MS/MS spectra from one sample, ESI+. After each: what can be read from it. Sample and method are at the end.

Scan(id=1, selected_ion_mz=768.5372, data={376.2593: (100, "C21H34N3O3+"), 393.2858: (57, "C21H37N4O3+"), 768.5364: (18, "C42H70N7O6+ (precursor)"), 751.5081: (10, "C42H67N6O6+ loss of NH3"), 392.0123: 1, 302.1822: 1})
ID: Best ion formula, uncertain: C42H70N7O6+. This ion alone may not settle the call. (p = 0.61). tR 44 s.

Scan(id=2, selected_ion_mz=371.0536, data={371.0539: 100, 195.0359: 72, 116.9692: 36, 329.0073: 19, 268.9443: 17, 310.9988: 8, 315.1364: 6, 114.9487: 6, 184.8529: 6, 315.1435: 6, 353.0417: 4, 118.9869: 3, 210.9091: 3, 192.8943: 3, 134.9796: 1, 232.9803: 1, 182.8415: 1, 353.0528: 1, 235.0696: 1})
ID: Reads as metal adduct ion. (p = 0.78). tR 56 s.

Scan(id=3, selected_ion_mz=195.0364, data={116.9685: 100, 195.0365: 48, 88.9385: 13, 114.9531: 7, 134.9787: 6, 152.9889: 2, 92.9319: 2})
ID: Reads as inorganic or metal-containing ion. (p = 0.80). tR 67 s.

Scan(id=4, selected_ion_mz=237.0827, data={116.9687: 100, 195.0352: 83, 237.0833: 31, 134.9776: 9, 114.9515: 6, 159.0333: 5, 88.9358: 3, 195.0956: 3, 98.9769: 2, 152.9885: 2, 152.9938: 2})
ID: Likely calcium adduct ion: CaC8H21O3S+. (p = 0.93). tR 78 s.

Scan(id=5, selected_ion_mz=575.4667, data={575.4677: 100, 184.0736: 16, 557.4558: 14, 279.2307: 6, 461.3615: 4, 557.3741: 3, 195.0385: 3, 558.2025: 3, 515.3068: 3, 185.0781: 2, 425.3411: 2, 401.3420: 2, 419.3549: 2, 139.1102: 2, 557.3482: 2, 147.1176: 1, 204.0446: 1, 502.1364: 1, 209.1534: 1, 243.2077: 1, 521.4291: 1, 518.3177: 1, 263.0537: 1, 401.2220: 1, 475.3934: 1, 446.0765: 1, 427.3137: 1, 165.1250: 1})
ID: Mass differences fit H2O to 557.4558. Low-mass fragments fit 147.1176 C11H15+. tR 90 s.

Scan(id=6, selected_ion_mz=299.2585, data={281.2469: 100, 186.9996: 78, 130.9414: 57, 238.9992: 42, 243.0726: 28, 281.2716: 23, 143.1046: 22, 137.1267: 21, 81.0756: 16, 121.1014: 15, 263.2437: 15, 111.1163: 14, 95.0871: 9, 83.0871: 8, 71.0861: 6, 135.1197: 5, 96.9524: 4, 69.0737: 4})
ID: Ion C18H35O3+, likely [M+H]+ of C18H34O3; structure open. Much of the strong signal is not assigned to this ion. tR 155 s.

Scan(id=7, selected_ion_mz=654.3320, data={637.3064: (100, "C33H51O8P2+ loss of NH3"), 581.2435: (42, "C29H43O8P2+ loss of C4H11N"), 654.3337: (17, "C33H54NO8P2+ (precursor)"), 525.1805: (10, "C25H35O8P2+"), 393.0874: 3, 337.0239: 3, 469.1180: 2, 635.2909: 1})
ID: Tentatively CC(C)(C)c1ccc(OP2(=O)OCC3(CO2)COP(=O)(Oc2ccc(C(C)(C)C)cc2C(C)(C)C)OC3)c(C(C)(C)C)c1 (C33H50O8P2, [M+NH4]+). (p = 0.63). tR 164 s.
Chance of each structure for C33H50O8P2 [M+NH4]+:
CC(C)(C)c1ccc(OP2(=O)OCC3(CO2)COP(=O)(Oc2ccc(C(C)(C)C)cc2C(C)(C)C)OC3)c(C(C)(C)C)c1, p=0.63
not listed, p=0.37

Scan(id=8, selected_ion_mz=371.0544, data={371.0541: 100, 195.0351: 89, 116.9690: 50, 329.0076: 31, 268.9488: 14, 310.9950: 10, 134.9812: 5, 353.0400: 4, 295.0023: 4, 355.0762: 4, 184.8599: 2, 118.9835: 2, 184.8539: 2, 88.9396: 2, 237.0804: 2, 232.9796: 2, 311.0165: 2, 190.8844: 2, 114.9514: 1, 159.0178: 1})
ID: Reads as metal adduct ion. (p = 0.78). tR 168 s.

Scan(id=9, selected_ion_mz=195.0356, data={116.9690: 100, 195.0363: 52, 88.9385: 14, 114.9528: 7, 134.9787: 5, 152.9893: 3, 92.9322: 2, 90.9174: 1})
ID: Reads as inorganic or metal-containing ion. (p = 0.80). tR 173 s.

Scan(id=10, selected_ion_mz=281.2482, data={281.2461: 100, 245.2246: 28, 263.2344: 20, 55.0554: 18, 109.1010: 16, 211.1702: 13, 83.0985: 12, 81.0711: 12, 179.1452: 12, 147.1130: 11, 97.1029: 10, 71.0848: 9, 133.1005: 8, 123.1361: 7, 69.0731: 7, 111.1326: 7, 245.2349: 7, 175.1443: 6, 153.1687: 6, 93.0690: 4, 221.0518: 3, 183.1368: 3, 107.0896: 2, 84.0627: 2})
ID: Ion C18H33O2+, likely [M+H]+ of C18H32O2; structure open. tR 175 s.

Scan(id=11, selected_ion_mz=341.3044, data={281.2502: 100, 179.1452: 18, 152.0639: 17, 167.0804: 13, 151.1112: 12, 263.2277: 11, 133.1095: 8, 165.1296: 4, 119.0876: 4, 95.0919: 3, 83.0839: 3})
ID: Best ion formula, uncertain: C21H41O3+. This scan alone may not settle the call. tR 176 s.

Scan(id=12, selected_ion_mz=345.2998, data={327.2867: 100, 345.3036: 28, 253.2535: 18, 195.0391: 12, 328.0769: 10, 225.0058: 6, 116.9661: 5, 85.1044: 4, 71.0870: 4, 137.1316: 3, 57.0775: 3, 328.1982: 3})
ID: The ion is C20H41O4+. This scan alone may not settle the call. tR 186 s.

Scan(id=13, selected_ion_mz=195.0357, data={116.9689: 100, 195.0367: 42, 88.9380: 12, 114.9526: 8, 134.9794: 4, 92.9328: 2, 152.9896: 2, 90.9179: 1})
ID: Reads as inorganic or metal-containing ion. (p = 0.80). tR 190 s.

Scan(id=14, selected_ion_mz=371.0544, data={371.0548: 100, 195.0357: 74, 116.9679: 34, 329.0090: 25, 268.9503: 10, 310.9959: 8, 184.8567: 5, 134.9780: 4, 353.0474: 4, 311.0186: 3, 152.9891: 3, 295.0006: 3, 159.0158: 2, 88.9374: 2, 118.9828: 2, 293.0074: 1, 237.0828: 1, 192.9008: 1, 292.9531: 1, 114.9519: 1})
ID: Reads as metal adduct ion. (p = 0.78). tR 201 s.

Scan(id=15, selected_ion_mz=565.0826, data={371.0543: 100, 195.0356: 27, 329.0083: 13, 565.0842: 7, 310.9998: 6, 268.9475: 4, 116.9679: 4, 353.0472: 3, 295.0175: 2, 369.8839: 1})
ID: Ranked ion formulas (unconfirmed): C16H27N2O16P2+ (93% of fragment height). tR 214 s.

Scan(id=16, selected_ion_mz=462.3941, data={462.3964: (100, "C29H52NO3+ (precursor)"), 444.3817: (74, "C29H50NO2+ loss of H2O"), 427.3598: (26, "C29H47O2+ loss of H2O + NH3"), 444.4007: 16, 203.1044: 13, 420.3488: (11, "C26H46NO3+ loss of C3H6"), 445.1408: 8, 417.3824: 8, 151.0776: 7, 137.0590: (6, "C8H9O2+"), 231.1389: (6, "C15H19O2+"), 109.0995: 5, 185.0967: (5, "C13H13O+"), 177.0959: 5, 175.0767: 5, 165.0947: 5, 420.3613: 3})
ID: Best ion formula, uncertain: C29H52NO3+. (p = 0.67). tR 259 s.

Scan(id=17, selected_ion_mz=798.5635, data={798.5630: (100, "C44H81NO9P+ (precursor)"), 780.5526: (20, "C44H79NO8P+ loss of H2O"), 184.0730: (15, "C5H15NO4P+"), 125.0016: 1, 739.5340: 1, 657.4936: 1, 604.5054: 1, 184.0970: 1})
ID: Ion C44H81NO9P+, likely [M+H]+ of C44H80NO9P; structure open. (p = 0.87). tR 273 s.

Scan(id=18, selected_ion_mz=638.3367, data={621.3085: (100, "C33H51O7P2+ loss of NH3"), 509.1843: (22, "C25H35O7P2+"), 565.2474: (16, "C29H43O7P2+ loss of C4H11N"), 638.3344: (12, "C33H54NO7P2+ (precursor)"), 453.1225: (7, "C21H27O7P2+"), 335.1784: 4, 279.1144: 4, 223.0530: 3, 271.2062: 2, 397.0601: 1, 215.1426: 1})
ID: Best ion formula, uncertain: C33H54NO7P2+. (p = 0.59). tR 290 s.
Chance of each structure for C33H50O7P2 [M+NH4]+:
CC(C)(C)c1ccc(OP2OCC3(CO2)COP(=O)(Oc2ccc(C(C)(C)C)cc2C(C)(C)C)OC3)c(C(C)(C)C)c1, p=0.39
not listed, p=0.61

Scan(id=19, selected_ion_mz=817.5453, data={817.5555: (100, "C46H78N2O8P+ (precursor)"), 688.3937: 61, 632.3343: (32, "C34H51NO8P+"), 576.2707: (24, "C30H43NO8P+"), 744.4597: (17, "C42H67NO8P+ loss of C4H11N"), 219.1738: (10, "C15H23O+"), 163.1095: 9, 800.5143: 9, 697.5076: 7, 475.2502: 5, 614.3259: 5, 757.5490: 4, 688.4241: 4, 558.2591: 3, 526.2846: 3, 470.2313: (3, "C23H37NO7P+"), 184.0714: 3, 503.2840: 3, 759.5837: 2, 744.4329: 2, 757.5168: 2, 207.1698: 2, 713.5099: 1, 697.5378: 1, 670.3893: 1, 526.2990: 1, 203.1426: 1, 639.4515: 1})
ID: Best ion formula, uncertain: C46H78N2O8P+. This ion alone may not settle the call. (p = 0.61). tR 306 s.

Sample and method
Sample origin: Homo sapiens
Sample: material: plasma; method: QTOF positive mode
Project: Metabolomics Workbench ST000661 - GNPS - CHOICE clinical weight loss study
Tags: Metabolomics Workbench, ST000661, MS analysis
